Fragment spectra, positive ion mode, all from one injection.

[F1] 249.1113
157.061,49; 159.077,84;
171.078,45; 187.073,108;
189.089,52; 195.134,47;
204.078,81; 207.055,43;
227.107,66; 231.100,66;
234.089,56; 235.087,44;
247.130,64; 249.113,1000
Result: Tentative composition C14H17O4+. tR 2.5 min.

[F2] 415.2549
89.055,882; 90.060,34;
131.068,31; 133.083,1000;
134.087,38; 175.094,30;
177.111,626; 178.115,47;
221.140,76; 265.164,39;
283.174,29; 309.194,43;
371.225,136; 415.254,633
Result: Composition C18H39O10+; not identified further. A better scan would help confirm this. Some main peaks are unassigned, so the spectrum may be mixed. tR 2.4 min.

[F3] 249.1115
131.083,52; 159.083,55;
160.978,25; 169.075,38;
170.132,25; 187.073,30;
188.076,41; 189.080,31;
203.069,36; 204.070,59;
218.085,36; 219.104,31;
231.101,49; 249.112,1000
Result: Tentative composition C14H17O4+. tR 2.6 min.

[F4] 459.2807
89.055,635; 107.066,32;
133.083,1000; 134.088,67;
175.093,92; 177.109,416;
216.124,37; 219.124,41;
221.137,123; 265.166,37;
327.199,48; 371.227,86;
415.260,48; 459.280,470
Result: Composition C20H43O11+; not identified further. A better scan would help confirm this. Some main peaks are unassigned, so the spectrum may be mixed. tR 2.5 min.

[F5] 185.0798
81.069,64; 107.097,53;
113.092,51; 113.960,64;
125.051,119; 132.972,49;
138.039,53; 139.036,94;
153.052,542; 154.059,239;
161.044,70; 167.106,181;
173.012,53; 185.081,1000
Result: Composition C9H13O4+; not identified further. A better scan would help confirm this. tR 2.2 min.

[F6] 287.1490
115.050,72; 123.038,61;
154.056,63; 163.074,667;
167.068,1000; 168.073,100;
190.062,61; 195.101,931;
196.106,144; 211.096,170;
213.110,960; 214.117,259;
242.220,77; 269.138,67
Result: [M+H]+ of C14H22O6; best candidate, uncertain: COc1cc(CCCO)cc(OC)c1OC(CO)CO. Confidence 0.62. tR 2.5 min.
Chance of each structure for C14H22O6 [M+H]+: COc1cc(CCCO)cc(OC)c1OC(CO)CO, p=0.62; not listed, p=0.38
Fragment ions: m/z 167.068 C9H11O3+; m/z 195.101 C11H15O3+; m/z 211.096 C11H15O4+; m/z 213.110 C11H17O4+; m/z 269.138 C14H21O5+

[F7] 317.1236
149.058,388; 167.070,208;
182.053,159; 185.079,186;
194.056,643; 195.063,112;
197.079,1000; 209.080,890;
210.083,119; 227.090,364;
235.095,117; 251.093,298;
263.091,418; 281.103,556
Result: Likely formula C14H20O8 ([M+H]+, ion C14H21O8+). Confidence 0.87. tR 2.3 min.
Fragment ions: m/z 149.058 C9H9O2+; m/z 167.070 C9H11O3+; m/z 185.079 C9H13O4+; m/z 195.063 C10H11O4+; m/z 197.079 C10H13O4+; m/z 209.080 C11H13O4+; m/z 227.090 C11H15O5+; m/z 235.095 C13H15O4+; m/z 251.093 C13H15O5+; m/z 263.091 C14H15O5+; m/z 281.103 C14H17O6+

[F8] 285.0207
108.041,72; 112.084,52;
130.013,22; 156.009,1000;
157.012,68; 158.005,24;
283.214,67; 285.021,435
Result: [M+H]+ of C10H9ClN4O2S; best candidate, uncertain: Sulfaclozine, Nc1ccc(S(=O)(=O)Nc2cncc(Cl)n2)cc1. A better scan would help confirm this. Confidence 0.52. tR 2.6 min.
Chance of each structure for C10H9ClN4O2S [M+H]+: Sulfaclozine, Nc1ccc(S(=O)(=O)Nc2cncc(Cl)n2)cc1, p=0.52; Sulfachloropyridazine, Nc1ccc(S(=O)(=O)Nc2ccc(Cl)nn2)cc1, p=0.32; sulfachlorpyrazine, Nc1ccc(S(=O)(=O)Nc2cnc(Cl)cn2)cc1, p=0.04; not listed, p=0.12

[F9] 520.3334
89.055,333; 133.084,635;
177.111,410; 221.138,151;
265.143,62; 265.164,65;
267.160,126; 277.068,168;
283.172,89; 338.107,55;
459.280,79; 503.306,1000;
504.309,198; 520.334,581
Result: [M+NH4]+ of C22H46O12, probably undecaethylene glycol, OCCOCCOCCOCCOCCOCCOCCOCCOCCOCCOCCO. Confidence 0.83. tR 2.6 min.
Chance of each structure for C22H46O12 [M+NH4]+: undecaethylene glycol, OCCOCCOCCOCCOCCOCCOCCOCCOCCOCCOCCO, p=0.83; not listed, p=0.17
Fragment ions: m/z 133.084 C6H13O3+; m/z 177.111 C8H17O4+; m/z 221.138 C10H21O5+; m/z 265.143 C15H21O4+; m/z 265.164 C12H25O6+; m/z 267.160 C15H23O4+; m/z 283.172 C12H27O7+; m/z 459.280 C20H43O11+; m/z 503.306 C22H47O12+; m/z 520.334 precursor

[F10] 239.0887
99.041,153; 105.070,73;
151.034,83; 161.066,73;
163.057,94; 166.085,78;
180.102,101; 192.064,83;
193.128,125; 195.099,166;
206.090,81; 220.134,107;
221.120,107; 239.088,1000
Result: Precursor loses CO2 to 195.099. No formula scored well. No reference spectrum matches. tR 2.3 min.

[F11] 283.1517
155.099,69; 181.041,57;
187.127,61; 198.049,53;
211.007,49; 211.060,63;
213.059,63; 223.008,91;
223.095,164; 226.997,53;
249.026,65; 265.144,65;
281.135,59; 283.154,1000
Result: Tentative composition C15H23O5+. A better scan would help confirm this. tR 2.1 min.

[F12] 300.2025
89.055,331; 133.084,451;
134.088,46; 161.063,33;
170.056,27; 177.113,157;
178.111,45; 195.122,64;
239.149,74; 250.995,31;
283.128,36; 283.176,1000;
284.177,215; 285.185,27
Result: Tentative composition C12H30NO7+. This ion alone may not settle the call. Confidence 0.87. tR 2.2 min.
Fragment ions: m/z 133.084 C6H13O3+; m/z 195.122 C8H19O5+; m/z 239.149 C10H23O6+; m/z 283.176 C12H27O7+

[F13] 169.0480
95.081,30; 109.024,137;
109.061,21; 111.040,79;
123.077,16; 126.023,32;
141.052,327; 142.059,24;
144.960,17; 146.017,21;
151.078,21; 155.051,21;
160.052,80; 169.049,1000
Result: Composition C8H9O4+; not identified further. A better scan would help confirm this. tR 2.1 min.

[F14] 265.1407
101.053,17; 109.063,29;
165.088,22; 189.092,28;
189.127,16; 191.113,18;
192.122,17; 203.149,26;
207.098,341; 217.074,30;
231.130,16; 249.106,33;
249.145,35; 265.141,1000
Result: Tentative composition C15H21O4+. A better scan would help confirm this. tR 2.6 min.

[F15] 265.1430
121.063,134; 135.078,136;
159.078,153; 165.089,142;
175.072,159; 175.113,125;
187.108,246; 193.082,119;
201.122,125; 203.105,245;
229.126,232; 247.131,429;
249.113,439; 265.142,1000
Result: Composition C15H21O4+; not identified further. tR 2.4 min.

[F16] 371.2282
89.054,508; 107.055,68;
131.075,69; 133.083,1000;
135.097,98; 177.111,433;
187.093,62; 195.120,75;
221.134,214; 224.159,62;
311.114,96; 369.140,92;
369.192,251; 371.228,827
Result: Composition C16H35O9+; not identified further. A better scan would help confirm this. Some main peaks are unassigned, so the spectrum may be mixed. tR 2.4 min.

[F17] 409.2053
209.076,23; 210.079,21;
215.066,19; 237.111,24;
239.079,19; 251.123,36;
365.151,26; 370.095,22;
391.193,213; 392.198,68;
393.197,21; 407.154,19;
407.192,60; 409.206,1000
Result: Precursor loses H2O to 391.193. Tentative formulas, best first: C17H30N4NaO6+, score 0.23. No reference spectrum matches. tR 2.3 min.

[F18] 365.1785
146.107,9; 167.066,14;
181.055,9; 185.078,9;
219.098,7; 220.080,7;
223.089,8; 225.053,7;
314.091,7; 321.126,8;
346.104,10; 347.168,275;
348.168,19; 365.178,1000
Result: Precursor loses H2O to 347.168. Tentative formulas, best first: C15H26N4NaO5+, score 0.12. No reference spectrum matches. tR 2.2 min.

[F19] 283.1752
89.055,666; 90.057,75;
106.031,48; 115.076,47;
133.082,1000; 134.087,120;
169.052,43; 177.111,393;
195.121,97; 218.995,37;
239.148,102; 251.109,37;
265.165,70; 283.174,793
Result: Composition C12H27O7+; not identified further. A better scan would help confirm this. Some main peaks are unassigned, so the spectrum may be mixed. tR 2.2 min.

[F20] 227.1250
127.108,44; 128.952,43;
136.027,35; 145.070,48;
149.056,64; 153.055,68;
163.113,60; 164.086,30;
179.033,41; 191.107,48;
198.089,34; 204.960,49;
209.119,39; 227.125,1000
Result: Tentative composition C12H19O4+. The call may need more than this one scan. tR 2.2 min.

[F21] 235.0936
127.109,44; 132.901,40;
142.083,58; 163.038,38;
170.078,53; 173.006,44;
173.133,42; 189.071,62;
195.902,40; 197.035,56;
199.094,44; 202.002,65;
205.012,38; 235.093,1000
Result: Composition C11H16NaO4+; not identified further. This ion alone may not settle the call. tR 2.2 min.

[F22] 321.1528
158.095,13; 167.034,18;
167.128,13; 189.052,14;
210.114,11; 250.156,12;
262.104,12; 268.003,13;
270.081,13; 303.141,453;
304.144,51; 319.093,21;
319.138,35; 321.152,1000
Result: Precursor loses H2O to 303.141. Tentative formulas, best first: C13H22N4NaO4+, score 0.15. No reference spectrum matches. tR 2.1 min.

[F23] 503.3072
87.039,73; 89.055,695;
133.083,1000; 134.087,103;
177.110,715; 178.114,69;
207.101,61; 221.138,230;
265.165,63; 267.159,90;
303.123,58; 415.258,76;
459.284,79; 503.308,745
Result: Composition C22H47O12+; not identified further. A better scan would help confirm this. Some main peaks are unassigned, so the spectrum may be mixed. tR 2.6 min.

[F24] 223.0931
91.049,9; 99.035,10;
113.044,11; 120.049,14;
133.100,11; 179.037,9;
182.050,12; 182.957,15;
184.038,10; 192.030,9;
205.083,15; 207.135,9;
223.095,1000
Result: Tentative composition C10H16NaO4+. A better scan would help confirm this. tR 2.2 min.

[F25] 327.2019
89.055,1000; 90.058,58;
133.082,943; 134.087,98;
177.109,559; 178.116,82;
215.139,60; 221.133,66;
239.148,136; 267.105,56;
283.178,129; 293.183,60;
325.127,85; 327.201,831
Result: Composition C14H31O8+; not identified further. A better scan would help confirm this. Some main peaks are unassigned, so the spectrum may be mixed. tR 2.3 min.

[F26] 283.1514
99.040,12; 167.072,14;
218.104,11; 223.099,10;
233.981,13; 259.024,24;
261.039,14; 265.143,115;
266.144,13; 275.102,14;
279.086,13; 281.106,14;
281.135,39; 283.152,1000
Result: Tentative composition C15H23O5+. A better scan would help confirm this. tR 2.4 min.

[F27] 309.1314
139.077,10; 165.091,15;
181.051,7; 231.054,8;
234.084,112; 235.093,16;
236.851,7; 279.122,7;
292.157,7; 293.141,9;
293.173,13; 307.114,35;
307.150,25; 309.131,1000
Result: Likely formula C14H22O6 ([M+Na]+, ion C14H22NaO6+). A better scan would help confirm this. Confidence 0.90. tR 2.5 min.
Chance of each structure for C14H22O6 [M+Na]+: COc1cc(CCCO)cc(OC)c1OC(CO)CO, p=0.39; not listed, p=0.61
Fragment ions: m/z 165.091 C10H13O2+; m/z 181.051 C9H9O4+; m/z 309.131 precursor

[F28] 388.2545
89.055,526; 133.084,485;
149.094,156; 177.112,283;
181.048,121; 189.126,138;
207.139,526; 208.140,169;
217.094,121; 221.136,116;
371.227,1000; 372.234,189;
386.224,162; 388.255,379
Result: Tentative composition C16H38NO9+. This ion alone may not settle the call. Confidence 0.88. tR 2.4 min.
Fragment ions: m/z 133.084 C6H13O3+; m/z 177.112 C8H17O4+; m/z 181.048 C9H9O4+; m/z 189.126 C13H17O+; m/z 207.139 C13H19O2+; m/z 371.227 C16H35O9+; m/z 388.255 precursor

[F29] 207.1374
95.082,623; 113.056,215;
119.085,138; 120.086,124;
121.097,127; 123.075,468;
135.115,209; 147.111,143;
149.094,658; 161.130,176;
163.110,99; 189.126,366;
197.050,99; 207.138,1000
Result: Tentative composition C13H19O2+. tR 2.6 min.

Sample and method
Organism: Homo sapiens
Instrument: maXis
Clinical group: healthy
Material: skin
Study: DrugMetabolism
Tags: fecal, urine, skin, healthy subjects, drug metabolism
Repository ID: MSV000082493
